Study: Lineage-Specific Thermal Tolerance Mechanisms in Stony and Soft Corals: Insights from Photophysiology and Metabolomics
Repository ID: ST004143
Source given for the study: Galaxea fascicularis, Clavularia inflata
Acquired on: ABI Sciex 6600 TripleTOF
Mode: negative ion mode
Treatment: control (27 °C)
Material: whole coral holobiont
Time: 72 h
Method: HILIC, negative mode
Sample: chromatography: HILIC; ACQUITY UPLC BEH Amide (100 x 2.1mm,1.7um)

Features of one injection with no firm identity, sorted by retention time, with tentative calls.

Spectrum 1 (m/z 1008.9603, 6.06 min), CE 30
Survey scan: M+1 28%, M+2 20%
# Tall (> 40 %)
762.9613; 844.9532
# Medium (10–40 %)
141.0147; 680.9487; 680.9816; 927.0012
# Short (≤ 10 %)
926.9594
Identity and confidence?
Likely salt cluster ion: C22H36O26PNa8K2-.

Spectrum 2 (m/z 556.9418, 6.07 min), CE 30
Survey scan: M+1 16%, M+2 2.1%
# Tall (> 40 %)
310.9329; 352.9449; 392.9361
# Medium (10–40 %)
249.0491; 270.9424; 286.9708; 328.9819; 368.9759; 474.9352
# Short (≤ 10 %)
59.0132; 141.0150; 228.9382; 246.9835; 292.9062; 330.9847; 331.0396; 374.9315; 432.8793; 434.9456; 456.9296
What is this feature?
Reads as inorganic or metal-containing ion.

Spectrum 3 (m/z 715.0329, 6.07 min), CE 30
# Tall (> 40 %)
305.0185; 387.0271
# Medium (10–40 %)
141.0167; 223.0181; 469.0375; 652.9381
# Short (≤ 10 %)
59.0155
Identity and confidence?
Likely salt cluster ion: C18H27O18Na8-.

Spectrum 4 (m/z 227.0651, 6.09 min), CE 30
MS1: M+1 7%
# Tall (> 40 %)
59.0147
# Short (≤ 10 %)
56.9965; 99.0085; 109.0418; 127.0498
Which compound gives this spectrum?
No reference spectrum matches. Formula: undetermined. Low-mass fragments fit 59.0147 C2H3O2-, 56.9965 C2HO2-.

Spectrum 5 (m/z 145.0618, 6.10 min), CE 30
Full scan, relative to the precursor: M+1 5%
# Tall (> 40 %)
41.9988 [CNO- cyanate]; 56.9960
# Medium (10–40 %)
60.9933 [CHO3- (C4H8N2 lost)]
# Short (≤ 10 %)
58.0294 [C2H4NO- (C3H5NO2 lost)]; 74.0269; 84.0443 [C4H6NO- (CH3NO2 lost)]; 109.0415; 127.0507 [C5H7N2O2- (H2O lost)]; 128.0388
What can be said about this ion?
Likely Glutamine, NC(=O)CCC(N)C(=O)O (C5H10N2O3, [M-H]-).
Structure candidates for C5H10N2O3 [M-H]-, most likely first: 79% Glutamine, NC(=O)CCC(N)C(=O)O; 21% something else

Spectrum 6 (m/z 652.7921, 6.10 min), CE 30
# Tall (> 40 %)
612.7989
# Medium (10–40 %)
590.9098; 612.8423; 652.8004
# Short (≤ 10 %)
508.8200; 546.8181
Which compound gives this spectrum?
Reads as inorganic or metal-containing ion.

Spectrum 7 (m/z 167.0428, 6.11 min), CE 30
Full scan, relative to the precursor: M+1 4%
# Tall (> 40 %)
59.9857; 82.9762 [CNaO3- (C4H8N2 lost)]
# Medium (10–40 %)
41.9985 [CNO- cyanate]; 45.0021; 60.9953
Annotation?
Likely Glutamine, NC(=O)CCC(N)C(=O)O (C5H10N2O3, [M+Na-2H]-). Class: Carboxylic acids and derivatives. Another ion of the same compound would help confirm this.

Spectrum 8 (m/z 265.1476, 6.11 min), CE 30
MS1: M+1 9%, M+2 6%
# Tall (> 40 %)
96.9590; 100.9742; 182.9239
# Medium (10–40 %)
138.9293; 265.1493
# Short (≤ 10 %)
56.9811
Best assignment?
C12H25O4S-; most likely C12H26O4S as [M-H]-. No structure assigned. Some main peaks are unassigned, so the spectrum may be mixed.
